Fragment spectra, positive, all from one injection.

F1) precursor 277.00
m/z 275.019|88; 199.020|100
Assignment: Reads as inorganic or metal-containing ion. This scan alone may not settle the call. (p = 0.78). Retention time: 5.5 min.

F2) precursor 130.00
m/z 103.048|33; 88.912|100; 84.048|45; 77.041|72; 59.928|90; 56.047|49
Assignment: Reads as inorganic or metal-containing ion. (p = 0.80). Retention time: 5.5 min.

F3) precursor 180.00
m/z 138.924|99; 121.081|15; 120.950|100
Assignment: Reads as inorganic or metal-containing ion. This scan alone may not settle the call. (p = 0.78). Retention time: 5.5 min.

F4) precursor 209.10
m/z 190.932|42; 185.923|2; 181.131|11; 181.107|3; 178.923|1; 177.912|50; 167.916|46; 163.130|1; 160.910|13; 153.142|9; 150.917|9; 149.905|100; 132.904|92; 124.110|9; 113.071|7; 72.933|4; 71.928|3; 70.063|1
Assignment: Reads as inorganic or metal-containing ion. (p = 0.80). Retention time: 5.5 min.

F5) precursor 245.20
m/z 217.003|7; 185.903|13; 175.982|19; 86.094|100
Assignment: Reads as inorganic or metal-containing ion. This scan alone may not settle the call. (p = 0.78). Retention time: 5.5 min.

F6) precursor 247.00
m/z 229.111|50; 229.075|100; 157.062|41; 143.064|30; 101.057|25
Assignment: Reads as inorganic or metal-containing ion. This scan alone may not settle the call. (p = 0.78). Retention time: 5.5 min.

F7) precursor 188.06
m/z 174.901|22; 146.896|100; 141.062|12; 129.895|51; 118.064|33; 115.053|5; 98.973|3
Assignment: Reads as inorganic or metal-containing ion. (p = 0.80). Retention time: 5.5 min.

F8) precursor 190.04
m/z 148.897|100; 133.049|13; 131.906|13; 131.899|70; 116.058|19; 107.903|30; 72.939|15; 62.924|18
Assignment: Reads as inorganic or metal-containing ion. (p = 0.80). Retention time: 5.5 min.

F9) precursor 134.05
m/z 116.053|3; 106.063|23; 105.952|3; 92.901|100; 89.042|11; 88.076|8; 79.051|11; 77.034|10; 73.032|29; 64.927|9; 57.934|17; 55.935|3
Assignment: Reads as inorganic or metal-containing ion. This scan alone may not settle the call. (p = 0.78). Retention time: 5.5 min.

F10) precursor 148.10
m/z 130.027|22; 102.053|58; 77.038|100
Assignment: Reads as inorganic or metal-containing ion. This scan alone may not settle the call. (p = 0.78). Retention time: 5.5 min.

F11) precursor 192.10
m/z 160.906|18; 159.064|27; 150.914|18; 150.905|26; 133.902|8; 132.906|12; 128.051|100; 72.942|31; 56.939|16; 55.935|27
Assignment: Reads as inorganic or metal-containing ion. This scan alone may not settle the call. (p = 0.78). Retention time: 5.5 min.

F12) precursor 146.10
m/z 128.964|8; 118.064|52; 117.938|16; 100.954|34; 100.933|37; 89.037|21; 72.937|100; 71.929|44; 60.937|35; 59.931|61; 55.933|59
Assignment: Reads as inorganic or metal-containing ion. (p = 0.80). Retention time: 5.5 min.

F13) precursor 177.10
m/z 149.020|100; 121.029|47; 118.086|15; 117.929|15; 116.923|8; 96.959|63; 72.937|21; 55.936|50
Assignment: Reads as inorganic or metal-containing ion. This scan alone may not settle the call. (p = 0.78). Retention time: 5.5 min.

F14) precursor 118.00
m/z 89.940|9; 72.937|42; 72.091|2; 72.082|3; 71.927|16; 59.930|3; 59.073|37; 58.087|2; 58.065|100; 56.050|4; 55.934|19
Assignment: Reads as inorganic or metal-containing ion. (p = 0.80). Retention time: 5.6 min.

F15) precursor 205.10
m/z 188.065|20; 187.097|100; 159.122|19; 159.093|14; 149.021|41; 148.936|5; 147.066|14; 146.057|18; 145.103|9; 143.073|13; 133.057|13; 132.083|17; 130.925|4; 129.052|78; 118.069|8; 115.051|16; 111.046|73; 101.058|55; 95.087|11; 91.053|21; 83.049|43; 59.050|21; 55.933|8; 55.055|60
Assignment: Reads as inorganic or metal-containing ion. This scan alone may not settle the call. (p = 0.78). Retention time: 5.6 min.

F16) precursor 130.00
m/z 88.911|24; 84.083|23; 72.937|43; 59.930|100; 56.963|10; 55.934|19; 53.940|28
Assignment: Reads as inorganic or metal-containing ion. This scan alone may not settle the call. (p = 0.78). Retention time: 5.6 min.

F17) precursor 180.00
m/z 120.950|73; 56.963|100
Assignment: Reads as inorganic or metal-containing ion. This scan alone may not settle the call. (p = 0.78). Retention time: 5.6 min.

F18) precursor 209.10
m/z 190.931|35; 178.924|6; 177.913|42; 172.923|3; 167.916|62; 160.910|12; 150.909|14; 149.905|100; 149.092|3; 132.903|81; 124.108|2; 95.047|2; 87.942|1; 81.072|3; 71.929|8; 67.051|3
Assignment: Reads as inorganic or metal-containing ion. (p = 0.80). Retention time: 5.6 min.

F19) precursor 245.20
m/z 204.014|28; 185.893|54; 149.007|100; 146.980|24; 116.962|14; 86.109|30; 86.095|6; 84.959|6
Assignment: Reads as inorganic or metal-containing ion. This scan alone may not settle the call. (p = 0.78). Retention time: 5.6 min.

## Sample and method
Species: Mus musculus
Acquired on: ABI Sciex 5600 TripleTOF
Study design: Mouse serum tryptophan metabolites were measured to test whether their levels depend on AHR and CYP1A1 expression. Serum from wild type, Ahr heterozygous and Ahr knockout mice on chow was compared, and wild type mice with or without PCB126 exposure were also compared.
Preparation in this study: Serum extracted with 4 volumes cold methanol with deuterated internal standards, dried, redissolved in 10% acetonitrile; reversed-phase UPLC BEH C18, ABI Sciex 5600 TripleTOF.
Sample: treatment: none (chow diet); material: serum; genotype: Ahr knockout (Ahr-/-); chromatography: Reversed phase; ACQUITY UPLC BEH C18 (100 x 2.1mm,1.7um)
Title: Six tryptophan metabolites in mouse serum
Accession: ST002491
